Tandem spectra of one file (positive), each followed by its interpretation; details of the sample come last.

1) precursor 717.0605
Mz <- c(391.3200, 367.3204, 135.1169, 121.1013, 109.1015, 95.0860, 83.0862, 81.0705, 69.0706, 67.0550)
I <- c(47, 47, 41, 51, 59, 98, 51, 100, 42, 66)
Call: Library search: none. Formula: undetermined. By mass alone: 135.1169 C10H15+, 121.1013 C9H13+, 109.1015 C8H13+, 95.0860 C7H11+, 83.0862 C6H11+, 81.0705 C6H9+, 69.0706 C5H9+. tR 25.8 min.

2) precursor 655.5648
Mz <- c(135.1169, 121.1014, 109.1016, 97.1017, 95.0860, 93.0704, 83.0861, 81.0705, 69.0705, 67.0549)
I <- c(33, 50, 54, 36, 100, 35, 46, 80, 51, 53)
label <- c("C10H15+", "C9H13+", "C8H13+", "C7H13+", "C7H11+", "C7H9+", "C6H11+", "C6H9+", "C5H9+", "C5H7+")
Call: Best ion formula, uncertain: C43H75O4+. tR 25.7 min.

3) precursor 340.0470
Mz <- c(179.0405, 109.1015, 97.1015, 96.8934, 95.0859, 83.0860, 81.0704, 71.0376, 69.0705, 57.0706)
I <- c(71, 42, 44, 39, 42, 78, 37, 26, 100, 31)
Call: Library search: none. Formula: undetermined. By mass alone: 109.1015 C8H13+, 97.1015 C7H13+, 95.0859 C7H11+, 83.0860 C6H11+, 81.0704 C6H9+, 69.0705 C5H9+. tR 25.8 min.

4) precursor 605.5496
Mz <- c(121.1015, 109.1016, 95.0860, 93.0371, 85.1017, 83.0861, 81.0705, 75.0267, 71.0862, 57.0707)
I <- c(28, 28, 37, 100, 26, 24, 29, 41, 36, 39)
label <- c("C9H13+", "C8H13+", "C7H11+", NA, "C6H13+", "C6H11+", "C6H9+", NA, "C5H11+", "C4H9+")
Call: Best ion formula, uncertain: C39H73O4+. Estimated probability 0.74. tR 25.7 min.

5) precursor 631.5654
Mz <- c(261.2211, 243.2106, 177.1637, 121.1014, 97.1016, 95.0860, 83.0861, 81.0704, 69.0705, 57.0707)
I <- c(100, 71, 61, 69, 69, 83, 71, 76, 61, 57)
label <- c("C18H29O+", "C18H27+", "C13H21+", "C9H13+", "C7H13+", "C7H11+", "C6H11+", "C6H9+", "C5H9+", "C4H9+")
Call: Best ion formula, uncertain: C41H75O4+. Estimated probability 0.81. tR 25.7 min.

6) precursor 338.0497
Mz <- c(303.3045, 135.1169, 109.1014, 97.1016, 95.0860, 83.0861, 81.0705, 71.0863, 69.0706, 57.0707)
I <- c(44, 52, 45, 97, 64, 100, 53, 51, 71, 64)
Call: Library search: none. Formula: undetermined. By mass alone: 135.1169 C10H15+, 109.1014 C8H13+, 97.1016 C7H13+, 95.0860 C7H11+, 83.0861 C6H11+, 81.0705 C6H9+. tR 25.8 min.

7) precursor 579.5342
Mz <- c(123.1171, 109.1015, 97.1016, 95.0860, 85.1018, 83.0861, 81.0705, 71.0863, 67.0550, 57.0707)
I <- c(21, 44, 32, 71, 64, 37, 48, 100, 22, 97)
label <- c("C9H15+", "C8H13+", "C7H13+", "C7H11+", "C6H13+", "C6H11+", "C6H9+", "C5H11+", "C5H7+", "C4H9+")
Call: Ion C37H71O4+, likely [M+H-H2O]+ of C37H72O5; structure open. Class: Glycerolipids. Estimated probability 0.86. tR 25.8 min.

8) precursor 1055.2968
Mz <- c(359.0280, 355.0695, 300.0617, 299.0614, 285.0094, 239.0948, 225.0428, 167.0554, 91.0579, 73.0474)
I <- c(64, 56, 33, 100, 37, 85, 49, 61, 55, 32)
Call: Likely siloxane background ion. Estimated probability 0.95. tR 25.8 min.

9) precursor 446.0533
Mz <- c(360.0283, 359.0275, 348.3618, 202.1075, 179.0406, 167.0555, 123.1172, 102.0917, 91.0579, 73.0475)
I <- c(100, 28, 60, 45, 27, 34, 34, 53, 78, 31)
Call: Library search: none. Formula: undetermined. By mass alone: 123.1172 C9H15+, 102.0917 C5H12NO+. tR 25.8 min.

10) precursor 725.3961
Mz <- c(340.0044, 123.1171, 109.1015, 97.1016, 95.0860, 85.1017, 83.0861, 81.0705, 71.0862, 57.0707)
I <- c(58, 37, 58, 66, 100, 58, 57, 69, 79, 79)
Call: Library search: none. Formula: undetermined. By mass alone: 123.1171 C9H15+, 109.1015 C8H13+, 97.1016 C7H13+, 95.0860 C7H11+, 85.1017 C6H13+, 83.0861 C6H11+, 81.0705 C6H9+, 71.0862 C5H11+. tR 25.7 min.

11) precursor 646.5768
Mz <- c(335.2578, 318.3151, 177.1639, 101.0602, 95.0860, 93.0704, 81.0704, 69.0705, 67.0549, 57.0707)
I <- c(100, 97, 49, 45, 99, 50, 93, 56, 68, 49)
label <- c(NA, NA, "C13H21+", "C5H9O2+", "C7H11+", "C7H9+", "C6H9+", "C5H9+", "C5H7+", "C4H9+")
Call: Best ion formula, uncertain: C41H76NO4+. Estimated probability 0.80. tR 25.7 min.

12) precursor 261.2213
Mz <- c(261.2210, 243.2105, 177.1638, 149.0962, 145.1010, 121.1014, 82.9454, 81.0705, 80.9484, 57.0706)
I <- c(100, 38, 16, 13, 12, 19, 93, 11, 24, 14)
label <- c("C18H29O+ precursor", "C18H27+ loss of H2O", "C13H21+ loss of C5H8O", "C10H13O+", "C11H13+", "C9H13+", NA, "C6H9+", NA, "C4H9+")
Call: Composition C18H29O+; not identified further. Estimated probability 1.00. tR 25.8 min.

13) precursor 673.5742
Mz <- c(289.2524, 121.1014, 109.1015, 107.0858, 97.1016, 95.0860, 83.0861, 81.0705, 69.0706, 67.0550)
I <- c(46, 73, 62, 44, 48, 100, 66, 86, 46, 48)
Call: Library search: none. Formula candidates: C41H78NaO5+ (score 0.16, explains 73%). By mass alone: 121.1014 C9H13+, 109.1015 C8H13+, 107.0858 C8H11+, 97.1016 C7H13+, 95.0860 C7H11+, 83.0861 C6H11+, 81.0705 C6H9+. tR 25.7 min.

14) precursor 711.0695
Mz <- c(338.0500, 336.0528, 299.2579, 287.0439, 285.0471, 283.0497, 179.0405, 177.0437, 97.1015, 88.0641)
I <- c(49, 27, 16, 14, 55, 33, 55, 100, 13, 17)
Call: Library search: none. Formula: undetermined. By mass alone: 97.1015 C7H13+. tR 25.8 min.

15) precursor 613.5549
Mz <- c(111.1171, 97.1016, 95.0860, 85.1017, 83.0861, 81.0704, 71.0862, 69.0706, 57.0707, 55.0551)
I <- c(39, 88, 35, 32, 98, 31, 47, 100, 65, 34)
label <- c("C8H15+", "C7H13+", "C7H11+", "C6H13+", "C6H11+", "C6H9+", "C5H11+", "C5H9+", "C4H9+", "C4H7+")
Call: Best ion formula, uncertain: C41H73O3+. Another ion of the same compound would help confirm this. Estimated probability 0.83. tR 25.8 min.

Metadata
Source given for the study: Bathymodiolus antarcticus|1684310
Mass spectrometer: Q Exactive
Preparation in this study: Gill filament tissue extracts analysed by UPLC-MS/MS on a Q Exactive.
Run details: material: gill filament
Dataset: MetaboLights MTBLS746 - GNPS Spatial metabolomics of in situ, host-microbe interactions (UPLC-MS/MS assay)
Tags: GNPS Metabolomics MetaboLights
